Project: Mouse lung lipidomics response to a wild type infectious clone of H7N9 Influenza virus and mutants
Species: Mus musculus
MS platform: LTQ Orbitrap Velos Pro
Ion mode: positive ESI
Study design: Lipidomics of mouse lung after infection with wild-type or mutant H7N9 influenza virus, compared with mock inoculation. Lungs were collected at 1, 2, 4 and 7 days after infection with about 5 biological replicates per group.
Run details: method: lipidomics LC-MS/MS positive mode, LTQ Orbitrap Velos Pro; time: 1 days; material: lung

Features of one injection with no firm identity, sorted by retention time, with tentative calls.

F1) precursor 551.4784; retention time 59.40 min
267.2094:100 (C20H27+)|211.1469:12 (C16H19+)|197.1313:10 (C15H17+)|185.1316:7 (C14H17+)|123.1163:5 (C9H15+)|495.2636:5
183.1158:5 (C14H15+)|171.1160:5 (C13H15+)|109.1008:4|225.1626:4
Identity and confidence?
Ion formula probably C38H63O2+.
Candidates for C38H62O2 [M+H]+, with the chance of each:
- CCCCCCCCCCCCCCCCCC(=O)OCC=C(C)C=CC=C(C)C=CC1=C(C)C=CCC1(C)C (in silico), p=18%
- something else, p=82%

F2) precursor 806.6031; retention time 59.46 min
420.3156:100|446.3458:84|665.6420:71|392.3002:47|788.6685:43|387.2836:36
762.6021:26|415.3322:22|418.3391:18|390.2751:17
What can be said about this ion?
Ion formula probably C47H85NO7P+. A better scan would help confirm this.

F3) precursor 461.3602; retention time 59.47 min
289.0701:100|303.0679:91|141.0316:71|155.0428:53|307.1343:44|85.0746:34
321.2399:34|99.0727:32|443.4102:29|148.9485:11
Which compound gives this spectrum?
Ion formula C29H49O4+; adduct and structure open. A better scan would help confirm this. Much of the strong signal is not assigned to this ion.

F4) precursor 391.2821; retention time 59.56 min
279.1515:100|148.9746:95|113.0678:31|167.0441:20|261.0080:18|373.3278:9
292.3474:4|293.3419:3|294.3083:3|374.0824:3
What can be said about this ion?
Ion formula probably C24H39O4+. A better scan would help confirm this. Much of the strong signal is not assigned to this ion.

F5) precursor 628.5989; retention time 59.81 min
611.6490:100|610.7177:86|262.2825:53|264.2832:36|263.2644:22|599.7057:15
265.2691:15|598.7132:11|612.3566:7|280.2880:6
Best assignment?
Ion formula C42H78NO2+; adduct and structure open. A better scan would help confirm this. Much of the strong signal is not assigned to this ion.

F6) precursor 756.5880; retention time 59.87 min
146.9811:100|367.3189:96 (C23H43O3+)|365.3033:59 (C23H41O3+)|573.4822:46|551.4999:43 (C35H67O4+)|337.2719:38 (C21H37O3+)
393.3342:28 (C25H45O3+)|95.0852:17 (C7H11+)|184.0723:16 (C5H15NO4P+)|390.2748:14 (C20H41NO4P+)
Which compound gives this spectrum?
Ion formula probably C43H83NO7P+.

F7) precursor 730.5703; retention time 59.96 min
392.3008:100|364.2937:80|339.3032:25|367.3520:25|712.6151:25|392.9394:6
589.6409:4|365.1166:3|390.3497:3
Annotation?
Ion formula C41H81NO7P+; adduct and structure open. A better scan would help confirm this.

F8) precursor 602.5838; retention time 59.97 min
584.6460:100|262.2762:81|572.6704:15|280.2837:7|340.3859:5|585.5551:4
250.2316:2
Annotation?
Ion formula C40H76NO2+; adduct and structure open. A better scan would help confirm this. Much of the strong signal is not assigned to this ion.

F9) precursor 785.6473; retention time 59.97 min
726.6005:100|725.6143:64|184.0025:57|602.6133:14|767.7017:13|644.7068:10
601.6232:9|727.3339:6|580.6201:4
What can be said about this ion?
Probably SM 40:2;O2, C45H89N2O6P, as [M+H]+.

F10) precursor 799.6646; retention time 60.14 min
184.0649:100|781.7646:20|658.6467:11 (C44H84NO2+ (C2H8NO4P lost))|739.6632:4|740.6080:4|756.6464:4
755.6183:3|657.7489:2
What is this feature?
Ion C46H92N2O6P+, likely [M+H]+ of C46H91N2O6P; structure open. A better scan would help confirm this.

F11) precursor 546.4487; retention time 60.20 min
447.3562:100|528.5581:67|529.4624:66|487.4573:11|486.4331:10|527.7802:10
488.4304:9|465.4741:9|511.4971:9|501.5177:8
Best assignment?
Ion formula probably C34H60NO4+. Much of the strong signal is not assigned to this ion.

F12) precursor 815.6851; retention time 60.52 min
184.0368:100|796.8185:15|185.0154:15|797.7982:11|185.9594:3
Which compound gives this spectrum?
A weak lead: SM 42:2;O2, C47H93N2O6P, [M+H]+. What was isolated is the M+2 isotope of that ion.

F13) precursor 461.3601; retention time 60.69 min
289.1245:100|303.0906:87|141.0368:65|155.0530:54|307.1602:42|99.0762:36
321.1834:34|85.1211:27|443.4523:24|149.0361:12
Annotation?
Ion formula C29H49O4+; adduct and structure open. A better scan would help confirm this. Much of the strong signal is not assigned to this ion.

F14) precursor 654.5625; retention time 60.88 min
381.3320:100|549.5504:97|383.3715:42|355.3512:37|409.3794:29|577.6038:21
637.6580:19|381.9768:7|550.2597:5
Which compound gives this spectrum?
Ion formula C39H76NO6+; adduct and structure open. A better scan would help confirm this.

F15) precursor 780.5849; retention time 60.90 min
392.3047:100|420.3512:69|389.3189:41 (C29H41+)|762.6573:25|361.2787:16|639.6179:12
721.5378:10|364.2499:6|737.6046:6|655.7506:5
Best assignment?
Ion formula C45H83NO7P+; adduct and structure open. Likely class: Glycerophospholipids. A better scan would help confirm this.

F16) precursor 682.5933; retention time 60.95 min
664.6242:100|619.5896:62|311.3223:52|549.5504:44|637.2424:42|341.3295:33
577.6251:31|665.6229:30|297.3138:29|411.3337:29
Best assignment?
Ion formula probably C41H80NO6+. A better scan would help confirm this.

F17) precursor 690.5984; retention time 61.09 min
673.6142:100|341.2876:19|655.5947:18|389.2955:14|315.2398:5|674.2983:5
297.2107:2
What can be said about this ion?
Ion formula C43H80NO5+; adduct and structure open. A better scan would help confirm this. Much of the strong signal is not assigned to this ion.

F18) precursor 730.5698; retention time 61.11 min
392.2779:100 (C23H38NO4+)|364.2737:83|712.6429:30|367.3286:26|339.2762:23|589.6354:6
713.6361:5|392.9122:4|390.3639:3|409.4131:3
Annotation?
Ion formula probably C41H81NO7P+.

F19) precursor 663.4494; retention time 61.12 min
495.2635:100 (C30H40O4P+ (C12H24 lost))|551.3256:65 (C34H48O4P+ (C8H16 lost))|607.3885:15 (C38H56O4P+ (C4H8 lost))|439.2012:13 (C26H32O4P+)
What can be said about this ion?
Likely Tris(2,4-di-tert-butylphenyl)phosphate, CC(C)(C)c1ccc(OP(=O)(Oc2ccc(C(C)(C)C)cc2C(C)(C)C)Oc2ccc(C(C)(C)C)cc2C(C)(C)C)c(C(C)(C)C)c1 (C42H63O4P, [M+H]+). Likely class: Organic phosphoric acids and derivatives.
Candidates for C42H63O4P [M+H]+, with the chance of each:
- Tris(2,4-di-tert-butylphenyl)phosphate, CC(C)(C)c1ccc(OP(=O)(Oc2ccc(C(C)(C)C)cc2C(C)(C)C)Oc2ccc(C(C)(C)C)cc2C(C)(C)C)c(C(C)(C)C)c1, p=80%
- tris(3,5-ditert-butylphenyl) phosphate, CC(C)(C)c1cc(OP(=O)(Oc2cc(C(C)(C)C)cc(C(C)(C)C)c2)Oc2cc(C(C)(C)C)cc(C(C)(C)C)c2)cc(C(C)(C)C)c1, p=4%
- something else, p=16%

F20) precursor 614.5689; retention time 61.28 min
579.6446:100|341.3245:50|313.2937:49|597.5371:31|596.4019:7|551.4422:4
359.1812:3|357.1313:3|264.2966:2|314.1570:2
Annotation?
Ion formula probably C37H76NO5+. Much of the strong signal is not assigned to this ion.

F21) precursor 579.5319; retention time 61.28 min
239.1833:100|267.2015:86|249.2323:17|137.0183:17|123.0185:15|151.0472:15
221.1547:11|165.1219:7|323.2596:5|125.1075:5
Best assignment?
Ion formula C37H71O4+; adduct and structure open. A better scan would help confirm this.

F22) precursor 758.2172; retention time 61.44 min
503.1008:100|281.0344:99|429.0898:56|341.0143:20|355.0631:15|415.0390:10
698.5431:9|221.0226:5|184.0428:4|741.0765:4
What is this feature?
Likely siloxane background ion. A better scan would help confirm this.

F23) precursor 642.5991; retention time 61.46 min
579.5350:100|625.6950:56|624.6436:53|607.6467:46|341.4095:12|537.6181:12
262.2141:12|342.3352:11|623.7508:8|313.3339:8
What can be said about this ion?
Ion formula C39H80NO5+; adduct and structure open.

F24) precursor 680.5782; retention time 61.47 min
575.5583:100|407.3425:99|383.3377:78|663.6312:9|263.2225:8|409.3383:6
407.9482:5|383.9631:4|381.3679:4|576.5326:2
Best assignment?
Ion formula C41H78NO6+; adduct and structure open. A better scan would help confirm this.

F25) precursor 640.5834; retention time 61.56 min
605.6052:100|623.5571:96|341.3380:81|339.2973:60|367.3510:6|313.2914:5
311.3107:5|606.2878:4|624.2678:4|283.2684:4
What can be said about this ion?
Ion formula probably C39H78NO5+. Much of the strong signal is not assigned to this ion.

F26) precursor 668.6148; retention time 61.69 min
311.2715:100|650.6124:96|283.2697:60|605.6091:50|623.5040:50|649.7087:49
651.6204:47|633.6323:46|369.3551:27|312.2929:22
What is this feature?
Probably Cer 41:1;O4, C41H81NO5, as [M+H]+.

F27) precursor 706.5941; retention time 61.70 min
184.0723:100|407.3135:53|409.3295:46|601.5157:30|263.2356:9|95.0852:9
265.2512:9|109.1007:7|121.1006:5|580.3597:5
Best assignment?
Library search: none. No confident formula. Small ions: 121.1006 C9H13+, 109.1007 C8H13+, 95.0852 C7H11+.

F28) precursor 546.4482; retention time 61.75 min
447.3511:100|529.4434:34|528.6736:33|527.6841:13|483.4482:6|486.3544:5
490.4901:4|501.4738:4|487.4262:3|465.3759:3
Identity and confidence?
Ion formula probably C34H60NO4+.

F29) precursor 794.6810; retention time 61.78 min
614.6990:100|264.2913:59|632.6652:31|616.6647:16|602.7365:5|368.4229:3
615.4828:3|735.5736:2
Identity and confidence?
Ion formula C48H92NO7+; adduct and structure open. A better scan would help confirm this.

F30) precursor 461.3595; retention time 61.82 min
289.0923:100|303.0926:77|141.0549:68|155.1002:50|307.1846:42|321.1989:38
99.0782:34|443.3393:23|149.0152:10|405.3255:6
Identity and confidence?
Ion formula C29H49O4+; adduct and structure open. A better scan would help confirm this. Much of the strong signal is not assigned to this ion.

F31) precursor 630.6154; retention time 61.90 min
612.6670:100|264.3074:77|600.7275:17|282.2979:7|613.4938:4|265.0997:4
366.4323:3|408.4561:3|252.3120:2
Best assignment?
Ion formula C42H80NO2+; adduct and structure open. A better scan would help confirm this. Much of the strong signal is not assigned to this ion.

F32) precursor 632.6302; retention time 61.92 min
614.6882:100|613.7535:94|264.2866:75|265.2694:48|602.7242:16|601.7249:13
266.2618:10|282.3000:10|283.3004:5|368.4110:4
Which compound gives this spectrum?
Ion formula C42H82NO2+; adduct and structure open. A better scan would help confirm this. Much of the strong signal is not assigned to this ion.

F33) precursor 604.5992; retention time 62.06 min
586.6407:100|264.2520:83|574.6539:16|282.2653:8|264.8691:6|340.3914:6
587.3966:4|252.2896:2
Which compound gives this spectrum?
Ion formula C40H78NO2+; adduct and structure open. A better scan would help confirm this. Much of the strong signal is not assigned to this ion.

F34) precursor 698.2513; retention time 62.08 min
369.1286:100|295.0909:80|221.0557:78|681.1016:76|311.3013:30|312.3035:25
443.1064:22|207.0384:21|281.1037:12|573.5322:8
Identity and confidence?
Likely siloxane background ion. A better scan would help confirm this.
